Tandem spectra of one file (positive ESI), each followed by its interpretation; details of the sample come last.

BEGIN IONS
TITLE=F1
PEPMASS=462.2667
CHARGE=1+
107.0856 13 C8H11+
126.0221 100 C2H8NO3S+
159.1169 18 C12H15+
185.1328 14 C14H17+
199.1485 22 C15H19+
208.0639 30 C7H14NO4S+
209.1327 31 C16H17+
213.1639 18 C16H21+
227.1433 25 C16H19O+
227.1787 14 C17H23+
319.2416 33 C24H31+
337.2521 66 C24H33O+
338.2552 19
462.2676 62 C26H40NO4S+ precursor
END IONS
Ion formula probably C26H40NO4S+. Elutes at 3.4 min.

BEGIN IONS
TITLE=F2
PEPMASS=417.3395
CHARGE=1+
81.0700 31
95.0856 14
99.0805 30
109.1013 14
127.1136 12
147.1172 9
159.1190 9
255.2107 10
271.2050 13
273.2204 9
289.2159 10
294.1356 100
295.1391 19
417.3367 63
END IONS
Composition C27H45O3+; not identified further. Elutes at 3.5 min.

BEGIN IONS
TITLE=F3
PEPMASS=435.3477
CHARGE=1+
81.0701 52 C6H9+
95.0856 17 C7H11+
99.0805 61 C6H11O+
109.1013 21 C8H13+
124.0395 20
127.1120 34 C8H15O+
133.1032 15
171.0805 39 C12H11O+
255.2103 22
271.2054 26
273.2208 16 C19H29O+
285.1480 36
417.3368 100 C27H45O3+
418.3397 37
END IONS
C27H47O4+; most likely C27H46O4 as [M+H]+. No structure assigned. Elutes at 3.4 min.

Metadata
Organism or sample type: Mus musculus
MS platform: Q-Exactive
Study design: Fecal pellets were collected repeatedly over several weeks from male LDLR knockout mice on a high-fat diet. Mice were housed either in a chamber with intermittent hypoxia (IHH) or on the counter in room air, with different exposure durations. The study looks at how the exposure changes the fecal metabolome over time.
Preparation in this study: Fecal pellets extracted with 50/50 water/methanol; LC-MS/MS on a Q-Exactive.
Time: collection 3
Genotype: LDLR knockout
Latitude and longitude as deposited: 32.84 N, 117.26 W
Extract: 50/50 water/methanol
Setting: In chamber
Material: feces
Treatment: intermittent hypoxia (IHH)
Cage: 10
Medium: high-fat diet
Dose: 4 weeks
Study: Mouse Fecal Metabolites
Tags: Mouse, Fecal, Feces
